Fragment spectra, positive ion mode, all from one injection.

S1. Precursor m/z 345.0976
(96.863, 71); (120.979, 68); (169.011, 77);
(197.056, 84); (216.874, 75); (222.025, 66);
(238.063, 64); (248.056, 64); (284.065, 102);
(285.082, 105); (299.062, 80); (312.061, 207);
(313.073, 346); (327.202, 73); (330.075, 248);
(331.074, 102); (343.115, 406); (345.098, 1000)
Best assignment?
Tentative composition C18H17O7+. Observed at 4.9 min.

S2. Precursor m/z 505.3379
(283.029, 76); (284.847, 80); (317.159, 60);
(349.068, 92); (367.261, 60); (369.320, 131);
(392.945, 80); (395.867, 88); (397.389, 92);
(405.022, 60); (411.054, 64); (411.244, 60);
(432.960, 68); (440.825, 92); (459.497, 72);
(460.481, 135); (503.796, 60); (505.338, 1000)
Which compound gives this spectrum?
Tentative composition C24H50NaO9+. This ion alone may not settle the call. Observed at 4.8 min.

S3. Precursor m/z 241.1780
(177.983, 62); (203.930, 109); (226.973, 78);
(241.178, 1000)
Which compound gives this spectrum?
The ion is C12H26NaO3+. This ion alone may not settle the call. Observed at 3.7 min.

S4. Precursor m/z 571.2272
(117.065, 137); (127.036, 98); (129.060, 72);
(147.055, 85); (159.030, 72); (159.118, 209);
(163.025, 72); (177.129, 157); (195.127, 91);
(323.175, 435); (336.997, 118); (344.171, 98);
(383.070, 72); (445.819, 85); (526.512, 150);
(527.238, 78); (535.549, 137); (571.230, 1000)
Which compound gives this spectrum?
Mass differences fit CO2 to 527.238. By mass alone: 117.065 C4H9N2O2+. Formula: undetermined. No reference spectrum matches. Observed at 4.6 min.

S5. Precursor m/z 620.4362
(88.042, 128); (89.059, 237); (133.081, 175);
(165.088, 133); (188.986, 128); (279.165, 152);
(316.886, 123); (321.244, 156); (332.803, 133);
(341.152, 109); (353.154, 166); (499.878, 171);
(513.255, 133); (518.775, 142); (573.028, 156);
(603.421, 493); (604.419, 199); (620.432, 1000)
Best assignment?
The ion is C32H62NO10+. A better scan would help confirm this. Much of the strong signal is not assigned to this ion. Observed at 6.8 min.

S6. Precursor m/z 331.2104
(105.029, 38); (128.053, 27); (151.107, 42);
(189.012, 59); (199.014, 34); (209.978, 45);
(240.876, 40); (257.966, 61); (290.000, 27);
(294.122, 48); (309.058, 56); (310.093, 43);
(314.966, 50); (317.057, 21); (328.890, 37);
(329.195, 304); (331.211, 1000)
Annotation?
The ion is C15H32NaO6+. This ion alone may not settle the call. Observed at 3.0 min.

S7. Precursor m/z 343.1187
(129.073, 29); (135.041, 53); (146.040, 28);
(146.059, 33); (149.057, 36); (205.040, 28);
(255.072, 29); (257.075, 43); (269.044, 45) C15H9O5+ loss of C4H10O;
(284.069, 42); (285.075, 44) C16H13O5+ loss of C3H6O; (301.059, 28);
(312.063, 100); (313.071, 704) C17H13O6+ loss of C2H6; (314.081, 34);
(328.101, 60); (330.075, 81); (343.119, 1000) precursor
Which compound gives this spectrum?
Likely formula C19H18O6 ([M+H]+, ion C19H19O6+). Observed at 4.9 min.

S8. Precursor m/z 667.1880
(120.077, 72); (126.998, 65); (279.073, 110) C10H15O9+;
(303.056, 90) C8H15O12+; (320.089, 72); (320.876, 72);
(346.064, 107); (361.092, 1000) C18H17O8+; (362.100, 159);
(362.797, 79); (363.097, 135); (543.485, 72);
(550.903, 69); (557.974, 69); (572.190, 72);
(619.226, 103); (664.677, 83); (667.194, 114)
Annotation?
Tentative composition C30H35O17+. A better scan would help confirm this. Observed at 3.6 min.

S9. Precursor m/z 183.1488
(85.059, 94); (90.946, 94); (108.947, 78);
(114.969, 47); (121.064, 70); (124.950, 168);
(131.970, 180); (134.011, 191); (142.993, 70);
(146.976, 70); (156.137, 1000) C9H18NO+ loss of HCN; (159.974, 160);
(183.147, 62) precursor
What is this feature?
Likely formula C10H18N2O ([M+H]+, ion C10H19N2O+). A better scan would help confirm this. Observed at 3.0 min.

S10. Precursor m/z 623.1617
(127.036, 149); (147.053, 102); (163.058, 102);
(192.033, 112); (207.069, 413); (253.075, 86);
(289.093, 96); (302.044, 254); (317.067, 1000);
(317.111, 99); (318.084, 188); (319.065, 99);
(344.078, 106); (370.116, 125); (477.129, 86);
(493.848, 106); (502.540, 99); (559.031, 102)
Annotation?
The ion is C28H31O16+. A better scan would help confirm this. Observed at 3.0 min.

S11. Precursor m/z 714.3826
(89.057, 130); (126.089, 107); (197.140, 146) C9H17N4O+;
(199.085, 97) C12H11N2O+; (247.141, 75); (294.176, 81) C10H24N5O5+;
(386.960, 88); (419.220, 78); (484.495, 78);
(518.261, 205); (532.046, 81); (553.932, 78);
(633.651, 97); (666.654, 78); (696.232, 149);
(696.365, 127) C35H50N7O8+ loss of H2O; (712.010, 78); (714.380, 1000) precursor
Identity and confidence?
Tentative composition C35H52N7O9+. A better scan would help confirm this. Observed at 3.6 min.

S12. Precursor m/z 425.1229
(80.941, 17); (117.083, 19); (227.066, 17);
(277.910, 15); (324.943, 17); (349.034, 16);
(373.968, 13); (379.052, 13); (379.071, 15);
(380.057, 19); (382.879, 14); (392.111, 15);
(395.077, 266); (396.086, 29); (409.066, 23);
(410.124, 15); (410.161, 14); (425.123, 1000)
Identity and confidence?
The ion is C21H22NaO8+. A better scan would help confirm this. Observed at 5.3 min.

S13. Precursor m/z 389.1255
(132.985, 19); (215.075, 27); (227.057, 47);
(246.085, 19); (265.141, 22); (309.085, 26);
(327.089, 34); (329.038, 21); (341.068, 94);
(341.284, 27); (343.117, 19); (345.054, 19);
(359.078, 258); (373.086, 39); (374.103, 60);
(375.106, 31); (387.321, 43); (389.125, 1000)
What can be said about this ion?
Likely formula C20H20O8 ([M+H]+, ion C20H21O8+). Observed at 6.0 min.

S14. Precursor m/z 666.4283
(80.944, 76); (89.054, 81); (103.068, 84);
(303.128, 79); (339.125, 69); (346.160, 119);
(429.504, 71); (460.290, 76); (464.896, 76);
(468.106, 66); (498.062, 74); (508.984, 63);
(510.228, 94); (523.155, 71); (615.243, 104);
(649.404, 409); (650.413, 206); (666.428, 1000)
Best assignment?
Tentative composition C29H64NO15+. A better scan would help confirm this. Observed at 3.0 min.

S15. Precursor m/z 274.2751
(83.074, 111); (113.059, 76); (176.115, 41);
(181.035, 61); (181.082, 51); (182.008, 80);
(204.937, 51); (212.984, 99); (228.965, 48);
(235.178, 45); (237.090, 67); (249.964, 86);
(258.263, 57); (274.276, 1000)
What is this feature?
Tentative composition C16H36NO2+. A better scan would help confirm this. Observed at 5.4 min.

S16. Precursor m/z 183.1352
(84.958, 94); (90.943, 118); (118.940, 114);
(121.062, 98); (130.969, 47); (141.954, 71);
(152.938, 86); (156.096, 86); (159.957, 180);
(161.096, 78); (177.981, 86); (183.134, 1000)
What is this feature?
Tentative composition C9H20NaO2+. This ion alone may not settle the call. Observed at 3.3 min.

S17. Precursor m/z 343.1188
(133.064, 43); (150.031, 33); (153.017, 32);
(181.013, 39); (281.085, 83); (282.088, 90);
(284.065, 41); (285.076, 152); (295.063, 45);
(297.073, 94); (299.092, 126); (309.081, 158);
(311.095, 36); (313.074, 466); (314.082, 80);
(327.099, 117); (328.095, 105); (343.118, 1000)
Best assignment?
The ion is C19H19O6+. Observed at 5.3 min.

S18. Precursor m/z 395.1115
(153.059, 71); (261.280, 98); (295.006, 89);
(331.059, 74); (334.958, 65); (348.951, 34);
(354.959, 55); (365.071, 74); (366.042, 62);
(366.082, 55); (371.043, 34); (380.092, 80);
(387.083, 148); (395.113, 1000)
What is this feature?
The ion is C20H20NaO7+. A better scan would help confirm this. Observed at 4.9 min.

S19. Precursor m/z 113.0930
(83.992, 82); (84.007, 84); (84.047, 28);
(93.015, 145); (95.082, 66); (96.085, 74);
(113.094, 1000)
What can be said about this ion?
Mass differences fit H2O to 95.082. Formula: undetermined. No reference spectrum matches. Observed at 6.2 min.

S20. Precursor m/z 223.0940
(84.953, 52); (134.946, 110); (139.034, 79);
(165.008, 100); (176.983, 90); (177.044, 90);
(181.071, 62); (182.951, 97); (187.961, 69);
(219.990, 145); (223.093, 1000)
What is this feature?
The ion is C10H16NaO4+. This ion alone may not settle the call. Observed at 4.5 min.

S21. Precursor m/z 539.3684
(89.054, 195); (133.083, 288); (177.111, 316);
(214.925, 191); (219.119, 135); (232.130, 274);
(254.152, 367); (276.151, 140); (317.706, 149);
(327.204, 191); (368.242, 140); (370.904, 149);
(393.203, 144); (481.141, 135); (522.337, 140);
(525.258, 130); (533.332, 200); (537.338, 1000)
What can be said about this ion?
Mass differences fit NH3 to 522.337. Formula: undetermined. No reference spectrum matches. Observed at 6.9 min.

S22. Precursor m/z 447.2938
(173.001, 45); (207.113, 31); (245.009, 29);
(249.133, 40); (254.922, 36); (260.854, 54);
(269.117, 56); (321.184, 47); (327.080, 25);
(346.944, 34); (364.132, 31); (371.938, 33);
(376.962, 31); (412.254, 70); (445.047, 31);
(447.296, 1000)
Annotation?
Tentative composition C21H44NaO8+. This ion alone may not settle the call. Observed at 4.3 min.

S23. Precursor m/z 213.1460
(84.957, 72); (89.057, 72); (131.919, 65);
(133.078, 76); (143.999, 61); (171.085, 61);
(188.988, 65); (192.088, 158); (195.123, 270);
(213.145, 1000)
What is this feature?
The ion is C10H22NaO3+. This ion alone may not settle the call. Observed at 3.9 min.

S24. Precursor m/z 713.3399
(125.065, 95); (156.082, 78); (159.089, 246);
(204.117, 95); (346.167, 81); (353.195, 109);
(367.253, 120); (381.202, 92); (438.446, 76);
(545.271, 92); (568.169, 123); (588.285, 76) C31H38N7O5+;
(643.295, 90) C33H39N8O6+ loss of C4H6O; (671.024, 118); (685.351, 204);
(685.390, 182); (686.352, 188); (713.339, 1000) precursor
Which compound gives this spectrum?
Likely formula C37H44N8O7 ([M+H]+, ion C37H45N8O7+). A better scan would help confirm this. Observed at 3.9 min.
Ranked candidates for C37H44N8O7 [M+H]+: CC1NC(=O)CNC(=O)CNC(=O)C(Cc2ccccc2)NC(=O)C(Cc2c[nH]c3ccccc23)NC(=O)C2CCCN2C(=O)C2CCCN2C1=O (in silico): 19%; none of these: 81%

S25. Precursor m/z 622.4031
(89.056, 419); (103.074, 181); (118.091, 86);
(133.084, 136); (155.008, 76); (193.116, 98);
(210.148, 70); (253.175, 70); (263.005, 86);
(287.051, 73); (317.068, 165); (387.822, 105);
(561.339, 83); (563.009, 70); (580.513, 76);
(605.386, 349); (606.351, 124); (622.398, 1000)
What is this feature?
Tentative composition C27H60NO14+. A better scan would help confirm this. Observed at 2.9 min.

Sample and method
Species: Citrus sinensis
Mass spectrometer: maXis 4G
Study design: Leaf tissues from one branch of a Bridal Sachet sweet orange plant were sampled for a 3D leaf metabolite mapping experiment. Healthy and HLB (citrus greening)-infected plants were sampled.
Material: leaf
Extract: ethanol (100%)
Title: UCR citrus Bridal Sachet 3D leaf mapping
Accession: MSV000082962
